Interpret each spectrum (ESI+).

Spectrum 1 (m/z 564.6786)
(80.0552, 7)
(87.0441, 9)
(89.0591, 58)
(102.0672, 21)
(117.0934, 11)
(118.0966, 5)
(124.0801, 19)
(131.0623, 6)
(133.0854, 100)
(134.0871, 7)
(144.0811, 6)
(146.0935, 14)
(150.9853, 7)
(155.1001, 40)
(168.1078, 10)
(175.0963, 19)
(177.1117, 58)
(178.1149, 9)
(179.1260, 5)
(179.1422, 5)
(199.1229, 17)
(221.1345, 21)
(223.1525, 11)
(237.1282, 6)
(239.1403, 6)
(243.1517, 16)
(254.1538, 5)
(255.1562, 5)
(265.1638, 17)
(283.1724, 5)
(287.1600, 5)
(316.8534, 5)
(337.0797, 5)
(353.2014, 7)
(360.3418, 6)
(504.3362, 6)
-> Small ions: 144.0811 C10H10N+, 89.0591 C4H9O2+, 87.0441 C4H7O2+. Often a marker: 89.0591 (polyethylene glycol unit); isomers are possible. Retention time: 3.9 min.

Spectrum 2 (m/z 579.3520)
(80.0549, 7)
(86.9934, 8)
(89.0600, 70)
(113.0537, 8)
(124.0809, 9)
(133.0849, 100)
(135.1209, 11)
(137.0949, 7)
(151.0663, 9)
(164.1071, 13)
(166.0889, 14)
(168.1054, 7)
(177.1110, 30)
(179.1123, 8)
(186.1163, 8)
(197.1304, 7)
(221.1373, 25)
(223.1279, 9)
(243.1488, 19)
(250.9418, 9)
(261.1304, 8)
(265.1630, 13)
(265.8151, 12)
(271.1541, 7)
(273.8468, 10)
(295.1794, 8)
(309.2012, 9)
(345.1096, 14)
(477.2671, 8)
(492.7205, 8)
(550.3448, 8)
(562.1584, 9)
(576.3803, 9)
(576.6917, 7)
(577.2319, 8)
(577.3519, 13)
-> Tentative composition C32H51O9+. This scan alone may not settle the call. Retention time: 3.9 min.
Peak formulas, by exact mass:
  271.1541 C14H23O5+
  265.1630 C12H25O6+
  137.0949 C9H13O+

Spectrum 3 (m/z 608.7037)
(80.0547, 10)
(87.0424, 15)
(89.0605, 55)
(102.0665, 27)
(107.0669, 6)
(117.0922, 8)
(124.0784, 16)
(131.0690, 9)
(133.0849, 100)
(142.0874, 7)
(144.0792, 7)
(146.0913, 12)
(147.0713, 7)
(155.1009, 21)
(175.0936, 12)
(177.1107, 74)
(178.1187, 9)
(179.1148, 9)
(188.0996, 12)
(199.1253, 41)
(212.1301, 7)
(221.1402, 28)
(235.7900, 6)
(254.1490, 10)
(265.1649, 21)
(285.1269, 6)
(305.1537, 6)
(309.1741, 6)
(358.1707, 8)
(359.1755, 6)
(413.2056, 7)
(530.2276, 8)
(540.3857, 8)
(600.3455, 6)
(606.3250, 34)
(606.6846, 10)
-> Small ions: 146.0913 C5H12N3O2+, 89.0605 C4H9O2+. Often a marker: 89.0605 (polyethylene glycol unit); isomers are possible. Retention time: 4.0 min.

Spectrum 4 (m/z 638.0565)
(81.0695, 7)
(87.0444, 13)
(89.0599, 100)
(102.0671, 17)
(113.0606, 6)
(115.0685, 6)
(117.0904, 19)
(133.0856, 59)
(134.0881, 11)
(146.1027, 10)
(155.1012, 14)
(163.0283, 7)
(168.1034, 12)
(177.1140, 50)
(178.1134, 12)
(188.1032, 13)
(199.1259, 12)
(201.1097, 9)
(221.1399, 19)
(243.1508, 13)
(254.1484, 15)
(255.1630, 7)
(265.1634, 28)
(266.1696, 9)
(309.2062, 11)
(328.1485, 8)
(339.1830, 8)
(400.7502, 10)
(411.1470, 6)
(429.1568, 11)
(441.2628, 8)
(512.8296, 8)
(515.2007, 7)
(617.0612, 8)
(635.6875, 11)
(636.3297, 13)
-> Small ions: 89.0599 C4H9O2+, 87.0444 C4H7O2+, 81.0695 C6H9+. Often a marker: 89.0599 (polyethylene glycol unit); isomers are possible. Retention time: 4.0 min.

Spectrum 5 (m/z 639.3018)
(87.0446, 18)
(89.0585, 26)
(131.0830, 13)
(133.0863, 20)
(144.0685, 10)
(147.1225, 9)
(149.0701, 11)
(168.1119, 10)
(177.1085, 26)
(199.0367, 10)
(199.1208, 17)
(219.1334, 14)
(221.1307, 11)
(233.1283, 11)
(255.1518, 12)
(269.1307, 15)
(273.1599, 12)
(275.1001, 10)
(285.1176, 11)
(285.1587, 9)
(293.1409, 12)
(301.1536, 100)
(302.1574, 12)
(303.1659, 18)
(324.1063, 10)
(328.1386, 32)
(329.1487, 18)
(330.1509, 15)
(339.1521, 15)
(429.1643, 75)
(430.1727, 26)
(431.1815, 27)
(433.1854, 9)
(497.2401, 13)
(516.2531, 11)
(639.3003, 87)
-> Small ions: 133.0863 C6H13O3+, 89.0585 C4H9O2+, 87.0446 C4H7O2+. Often a marker: 133.0863 (polyethylene glycol unit), 89.0585 (polyethylene glycol unit); isomers are possible. Retention time: 4.0 min.

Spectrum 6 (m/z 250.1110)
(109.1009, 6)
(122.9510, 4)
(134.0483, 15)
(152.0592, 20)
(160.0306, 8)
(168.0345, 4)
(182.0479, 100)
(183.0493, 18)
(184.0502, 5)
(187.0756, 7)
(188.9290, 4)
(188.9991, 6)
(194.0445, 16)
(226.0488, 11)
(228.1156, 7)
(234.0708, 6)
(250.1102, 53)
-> Tentative composition C11H16N5S+. This scan alone may not settle the call. Retention time: 4.0 min.

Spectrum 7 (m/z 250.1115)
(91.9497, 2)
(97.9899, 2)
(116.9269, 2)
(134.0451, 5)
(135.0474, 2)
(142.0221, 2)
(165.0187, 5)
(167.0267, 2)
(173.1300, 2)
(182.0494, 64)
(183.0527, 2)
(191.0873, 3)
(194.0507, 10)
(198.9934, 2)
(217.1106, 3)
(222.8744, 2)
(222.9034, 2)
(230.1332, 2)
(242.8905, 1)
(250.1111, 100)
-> Ion C11H16N5S+, likely [M+H]+ of C11H15N5S; structure open. This scan alone may not settle the call. Retention time: 4.0 min.
Candidates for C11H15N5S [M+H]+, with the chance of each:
  N-(3-methylbut-2-enyl)-2-methylsulfanyl-7H-purin-6-amine, CSc1nc(NCC=C(C)C)c2[nH]cnc2n1 17%
  not listed 83%
Peak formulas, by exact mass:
  250.1111 precursor
  182.0494 C6H8N5S+ (loss of C5H8)
  134.0451 C5H4N5+ (loss of C6H12S)

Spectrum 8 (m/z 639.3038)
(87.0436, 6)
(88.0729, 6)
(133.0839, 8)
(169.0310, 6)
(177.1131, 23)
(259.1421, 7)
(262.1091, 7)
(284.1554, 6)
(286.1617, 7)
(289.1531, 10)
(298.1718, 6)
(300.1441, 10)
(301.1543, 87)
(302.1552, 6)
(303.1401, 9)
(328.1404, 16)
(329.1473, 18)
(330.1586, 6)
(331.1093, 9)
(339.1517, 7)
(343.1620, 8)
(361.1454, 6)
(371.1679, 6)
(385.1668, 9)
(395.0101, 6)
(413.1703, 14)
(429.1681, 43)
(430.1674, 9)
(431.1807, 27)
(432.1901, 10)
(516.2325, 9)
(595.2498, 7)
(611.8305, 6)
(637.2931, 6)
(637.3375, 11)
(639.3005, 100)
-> Small ions: 87.0436 C4H7O2+. Retention time: 4.0 min.

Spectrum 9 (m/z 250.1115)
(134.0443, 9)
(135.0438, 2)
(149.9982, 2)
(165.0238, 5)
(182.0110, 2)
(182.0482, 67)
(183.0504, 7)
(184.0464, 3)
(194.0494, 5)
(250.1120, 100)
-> Ion C11H16N5S+, likely [M+H]+ of C11H15N5S; structure open. This scan alone may not settle the call. Retention time: 4.0 min.
Candidates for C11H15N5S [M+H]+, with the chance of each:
  N-(3-methylbut-2-enyl)-2-methylsulfanyl-7H-purin-6-amine, CSc1nc(NCC=C(C)C)c2[nH]cnc2n1 17%
  not listed 83%
Peak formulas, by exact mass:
  250.1120 precursor
  194.0494 C7H8N5S+ (loss of C4H8)
  182.0482 C6H8N5S+ (loss of C5H8)

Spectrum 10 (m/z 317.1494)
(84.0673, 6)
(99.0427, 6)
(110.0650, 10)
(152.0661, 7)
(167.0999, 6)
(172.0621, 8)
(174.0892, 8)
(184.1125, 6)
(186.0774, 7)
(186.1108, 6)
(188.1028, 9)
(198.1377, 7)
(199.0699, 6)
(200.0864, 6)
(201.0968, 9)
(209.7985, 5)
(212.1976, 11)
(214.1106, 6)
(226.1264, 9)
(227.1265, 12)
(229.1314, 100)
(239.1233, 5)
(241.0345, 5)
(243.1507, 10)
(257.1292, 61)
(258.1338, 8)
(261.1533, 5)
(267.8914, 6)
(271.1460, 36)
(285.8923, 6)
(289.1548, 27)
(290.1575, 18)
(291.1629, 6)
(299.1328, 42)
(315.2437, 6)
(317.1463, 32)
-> Ion formula C17H21N2O4+; adduct and structure open. This scan alone may not settle the call. Retention time: 4.0 min.

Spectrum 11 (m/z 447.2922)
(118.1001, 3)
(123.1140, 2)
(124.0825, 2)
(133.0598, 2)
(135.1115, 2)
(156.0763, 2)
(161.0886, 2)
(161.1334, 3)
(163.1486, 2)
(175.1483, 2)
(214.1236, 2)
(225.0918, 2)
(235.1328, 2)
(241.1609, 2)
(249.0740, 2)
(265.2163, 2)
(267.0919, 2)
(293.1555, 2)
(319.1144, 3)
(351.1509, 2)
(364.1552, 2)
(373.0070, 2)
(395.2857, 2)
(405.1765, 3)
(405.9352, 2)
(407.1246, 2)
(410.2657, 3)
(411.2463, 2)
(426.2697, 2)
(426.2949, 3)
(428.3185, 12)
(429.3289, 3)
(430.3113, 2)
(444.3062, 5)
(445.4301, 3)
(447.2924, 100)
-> Tentative composition C21H44NaO8+. Another ion of the same compound would help confirm this. Retention time: 4.0 min.

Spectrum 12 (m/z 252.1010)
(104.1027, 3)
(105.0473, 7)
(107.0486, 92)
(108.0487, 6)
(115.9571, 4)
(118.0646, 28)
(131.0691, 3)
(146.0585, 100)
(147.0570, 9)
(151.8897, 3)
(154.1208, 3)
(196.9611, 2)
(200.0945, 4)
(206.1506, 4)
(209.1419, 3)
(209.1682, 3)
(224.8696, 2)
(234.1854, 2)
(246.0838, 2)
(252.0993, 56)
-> Small ions: 118.0646 C8H8N+. Retention time: 4.1 min.

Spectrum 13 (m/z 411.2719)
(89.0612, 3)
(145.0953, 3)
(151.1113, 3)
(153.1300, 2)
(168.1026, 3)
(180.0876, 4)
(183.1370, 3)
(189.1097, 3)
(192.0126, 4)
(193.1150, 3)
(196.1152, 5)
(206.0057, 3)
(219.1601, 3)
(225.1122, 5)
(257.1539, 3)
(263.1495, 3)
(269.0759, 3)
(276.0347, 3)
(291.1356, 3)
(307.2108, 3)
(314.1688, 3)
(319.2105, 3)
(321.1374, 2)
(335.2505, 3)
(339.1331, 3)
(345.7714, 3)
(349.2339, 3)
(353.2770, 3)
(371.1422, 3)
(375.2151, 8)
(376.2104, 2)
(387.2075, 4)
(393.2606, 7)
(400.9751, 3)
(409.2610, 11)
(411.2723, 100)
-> Neutral losses: H2O to 393.2606. Small ions: 168.1026 C9H14NO2+. Retention time: 4.2 min.

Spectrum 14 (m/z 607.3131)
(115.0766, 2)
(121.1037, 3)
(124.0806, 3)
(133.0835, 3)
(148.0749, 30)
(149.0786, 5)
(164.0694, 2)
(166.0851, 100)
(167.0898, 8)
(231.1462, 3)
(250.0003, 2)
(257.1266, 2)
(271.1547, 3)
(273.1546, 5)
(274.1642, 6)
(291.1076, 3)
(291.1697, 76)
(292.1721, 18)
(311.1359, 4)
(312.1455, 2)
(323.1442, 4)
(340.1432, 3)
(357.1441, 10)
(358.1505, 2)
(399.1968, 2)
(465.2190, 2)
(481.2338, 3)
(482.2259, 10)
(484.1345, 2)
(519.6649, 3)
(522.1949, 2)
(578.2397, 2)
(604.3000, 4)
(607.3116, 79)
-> Tentative composition C33H43N4O7+. Class: Tetrapyrroles and derivatives. Retention time: 4.2 min.
Peak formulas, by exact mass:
  607.3116 precursor
  482.2259 C26H32N3O6+ (loss of C7H11NO)
  357.1441 C19H21N2O5+
  291.1697 C16H23N2O3+
  274.1642 C13H24NO5+
  273.1546 C11H21N4O4+
  166.0851 C9H12NO2+
  148.0749 C9H10NO+

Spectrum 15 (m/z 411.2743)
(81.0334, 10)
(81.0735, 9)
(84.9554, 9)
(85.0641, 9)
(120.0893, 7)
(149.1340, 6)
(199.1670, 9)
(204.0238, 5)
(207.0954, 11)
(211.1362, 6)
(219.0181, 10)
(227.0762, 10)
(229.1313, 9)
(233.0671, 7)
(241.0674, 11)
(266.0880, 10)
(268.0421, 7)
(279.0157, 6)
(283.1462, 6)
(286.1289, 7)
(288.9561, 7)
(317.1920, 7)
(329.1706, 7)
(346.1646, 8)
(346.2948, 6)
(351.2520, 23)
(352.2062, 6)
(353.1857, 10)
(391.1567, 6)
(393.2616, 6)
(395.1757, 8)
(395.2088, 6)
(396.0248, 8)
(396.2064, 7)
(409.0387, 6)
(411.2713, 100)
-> Tentative composition C23H39O6+. Retention time: 4.2 min.

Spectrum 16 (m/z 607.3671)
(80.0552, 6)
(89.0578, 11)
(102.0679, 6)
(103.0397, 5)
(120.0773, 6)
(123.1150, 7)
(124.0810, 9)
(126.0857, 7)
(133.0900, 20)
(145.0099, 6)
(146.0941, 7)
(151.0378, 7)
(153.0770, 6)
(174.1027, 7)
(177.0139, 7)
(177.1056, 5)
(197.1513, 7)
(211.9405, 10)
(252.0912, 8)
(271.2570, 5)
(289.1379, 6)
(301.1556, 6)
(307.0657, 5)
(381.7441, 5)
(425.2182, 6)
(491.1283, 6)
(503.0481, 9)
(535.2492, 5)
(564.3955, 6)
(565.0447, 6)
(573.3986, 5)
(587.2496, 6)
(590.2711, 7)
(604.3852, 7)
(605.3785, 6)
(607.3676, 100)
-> Tentative composition C28H56NaO12+. Another ion of the same compound would help confirm this. Retention time: 4.3 min.

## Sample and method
Source: Homo sapiens
Instrument: maXis
Preparation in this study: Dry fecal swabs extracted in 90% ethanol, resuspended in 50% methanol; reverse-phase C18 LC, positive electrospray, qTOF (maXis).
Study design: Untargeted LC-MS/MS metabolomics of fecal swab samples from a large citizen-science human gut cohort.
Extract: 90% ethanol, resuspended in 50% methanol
Clinical group: unhealthy (not otherwise specified)
Material: feces
Project: AmericanGut3K dataset
MassIVE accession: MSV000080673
